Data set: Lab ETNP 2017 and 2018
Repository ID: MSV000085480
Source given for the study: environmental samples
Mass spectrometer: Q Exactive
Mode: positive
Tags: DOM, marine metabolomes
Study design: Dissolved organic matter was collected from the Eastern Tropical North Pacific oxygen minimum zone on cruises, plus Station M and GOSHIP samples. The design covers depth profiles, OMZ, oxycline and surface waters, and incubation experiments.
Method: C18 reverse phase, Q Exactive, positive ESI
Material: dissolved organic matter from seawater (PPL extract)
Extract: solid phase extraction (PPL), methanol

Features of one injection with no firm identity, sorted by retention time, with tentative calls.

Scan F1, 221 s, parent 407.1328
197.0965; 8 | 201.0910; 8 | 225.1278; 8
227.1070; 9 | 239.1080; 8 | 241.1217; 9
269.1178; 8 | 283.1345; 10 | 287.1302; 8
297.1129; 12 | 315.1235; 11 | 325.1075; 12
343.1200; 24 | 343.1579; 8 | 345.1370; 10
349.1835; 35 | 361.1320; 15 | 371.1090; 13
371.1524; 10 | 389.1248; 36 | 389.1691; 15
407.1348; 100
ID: No confident formula. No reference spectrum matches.

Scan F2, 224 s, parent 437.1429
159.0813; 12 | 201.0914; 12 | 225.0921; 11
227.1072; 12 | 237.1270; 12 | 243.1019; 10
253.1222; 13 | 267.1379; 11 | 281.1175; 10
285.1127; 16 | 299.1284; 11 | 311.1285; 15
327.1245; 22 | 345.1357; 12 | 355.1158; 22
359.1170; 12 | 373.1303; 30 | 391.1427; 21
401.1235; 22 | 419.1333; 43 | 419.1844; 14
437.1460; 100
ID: Best ion formula, uncertain: C21H25O10+. This scan alone may not settle the call. Confidence 0.51.
Fragment ions: m/z 437.1460 precursor; m/z 419.1333 C21H23O9+; m/z 401.1235 C21H21O8+; m/z 311.1285 C19H19O4+; m/z 299.1284 C18H19O4+; m/z 285.1127 C17H17O4+; m/z 281.1175 C18H17O3+; m/z 267.1379 C18H19O2+; m/z 253.1222 C17H17O2+; m/z 243.1019 C15H15O3+; m/z 237.1270 C17H17O+; m/z 227.1072 C15H15O2+; m/z 225.0921 C15H13O2+; m/z 201.0914 C13H13O2+; m/z 159.0813 C11H11O+

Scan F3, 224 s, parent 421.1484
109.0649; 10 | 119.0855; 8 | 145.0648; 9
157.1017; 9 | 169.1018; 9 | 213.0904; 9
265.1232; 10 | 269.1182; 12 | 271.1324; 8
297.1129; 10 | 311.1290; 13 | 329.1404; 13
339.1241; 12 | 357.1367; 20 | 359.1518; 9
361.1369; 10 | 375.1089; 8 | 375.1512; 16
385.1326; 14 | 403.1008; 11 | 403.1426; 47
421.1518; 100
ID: Best ion formula, uncertain: C21H25O9+. Confidence 0.74.
Fragment ions: m/z 421.1518 precursor; m/z 375.1089 C19H19O8+; m/z 311.1290 C19H19O4+; m/z 297.1129 C18H17O4+; m/z 271.1324 C17H19O3+; m/z 269.1182 C17H17O3+; m/z 265.1232 C18H17O2+; m/z 213.0904 C14H13O2+; m/z 169.1018 C13H13+; m/z 157.1017 C12H13+; m/z 145.0648 C10H9O+; m/z 119.0855 C9H11+; m/z 109.0649 C7H9O+

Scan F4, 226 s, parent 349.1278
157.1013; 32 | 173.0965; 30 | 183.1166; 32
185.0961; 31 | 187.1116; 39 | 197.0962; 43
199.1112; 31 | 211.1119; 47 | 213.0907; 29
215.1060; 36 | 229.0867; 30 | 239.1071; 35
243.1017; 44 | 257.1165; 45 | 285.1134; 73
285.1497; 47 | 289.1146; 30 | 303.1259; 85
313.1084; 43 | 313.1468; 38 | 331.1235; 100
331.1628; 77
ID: Neutral losses: C6H8O6 to 173.0965. Fragments with one fitting formula: 157.1013 C12H13+. No confident formula. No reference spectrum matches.

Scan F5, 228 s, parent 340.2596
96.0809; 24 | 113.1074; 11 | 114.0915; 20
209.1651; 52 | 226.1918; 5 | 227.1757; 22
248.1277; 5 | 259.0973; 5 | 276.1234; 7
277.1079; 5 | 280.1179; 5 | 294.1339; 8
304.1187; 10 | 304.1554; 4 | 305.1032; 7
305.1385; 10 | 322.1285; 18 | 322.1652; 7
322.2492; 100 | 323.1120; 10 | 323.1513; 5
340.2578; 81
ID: [M+H]+ of C18H33N3O3; best candidate, uncertain: O=C1CCCCCNC(=O)CCCCCNC(=O)CCCCCN1. Confidence 0.67.
Fragment ions: m/z 340.2578 precursor; m/z 322.2492 C18H32N3O2+; m/z 227.1757 C12H23N2O2+; m/z 226.1918 C12H24N3O+; m/z 209.1651 C12H21N2O+; m/z 114.0915 C6H12NO+; m/z 113.1074 C6H13N2+; m/z 96.0809 C6H10N+
Possible structures (probability): O=C1CCCCCNC(=O)CCCCCNC(=O)CCCCCN1 as [M+H]+: 67%; 6-[6-(6-aminohexanoylamino)hexanoylamino]hexanoic acid, NCCCCCC(=O)NCCCCCC(=O)NCCCCCC(=O)O as [M+H-H2O]+: 3%; not listed: 30%

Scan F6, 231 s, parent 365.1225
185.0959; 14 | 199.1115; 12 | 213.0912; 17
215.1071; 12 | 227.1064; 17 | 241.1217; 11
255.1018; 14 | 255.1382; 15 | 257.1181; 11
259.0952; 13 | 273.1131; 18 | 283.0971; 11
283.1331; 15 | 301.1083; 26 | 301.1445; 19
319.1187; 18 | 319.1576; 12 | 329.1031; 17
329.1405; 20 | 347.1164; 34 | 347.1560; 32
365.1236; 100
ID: Best ion formula, uncertain: C18H21O8+. Confidence 0.85.
Fragment ions: m/z 365.1236 precursor; m/z 329.1031 C18H17O6+; m/z 319.1187 C17H19O6+; m/z 283.0971 C17H15O4+; m/z 273.1131 C16H17O4+; m/z 257.1181 C16H17O3+; m/z 255.1018 C16H15O3+; m/z 241.1217 C16H17O2+; m/z 227.1064 C15H15O2+; m/z 215.1071 C14H15O2+; m/z 213.0912 C14H13O2+; m/z 199.1115 C14H15O+; m/z 185.0959 C13H13O+

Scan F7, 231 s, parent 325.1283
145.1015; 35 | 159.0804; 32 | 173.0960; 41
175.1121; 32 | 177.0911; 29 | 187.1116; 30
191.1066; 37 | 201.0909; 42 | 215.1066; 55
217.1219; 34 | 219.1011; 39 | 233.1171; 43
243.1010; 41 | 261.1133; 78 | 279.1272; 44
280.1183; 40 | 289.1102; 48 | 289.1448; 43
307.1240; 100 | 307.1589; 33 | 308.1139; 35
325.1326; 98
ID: Neutral losses: CH2O2 + H2O to 261.1133. Fragments with one fitting formula: 145.1015 C11H13+. No confident formula. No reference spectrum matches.

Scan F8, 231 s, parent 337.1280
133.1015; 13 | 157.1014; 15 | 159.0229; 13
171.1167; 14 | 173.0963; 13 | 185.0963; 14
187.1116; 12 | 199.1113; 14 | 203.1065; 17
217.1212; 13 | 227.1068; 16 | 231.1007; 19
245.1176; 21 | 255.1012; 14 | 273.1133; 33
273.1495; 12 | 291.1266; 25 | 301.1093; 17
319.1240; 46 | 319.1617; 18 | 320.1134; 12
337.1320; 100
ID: Fragments with one fitting formula: 171.1167 C13H15+, 157.1014 C12H13+, 133.1015 C10H13+. No confident formula. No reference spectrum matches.
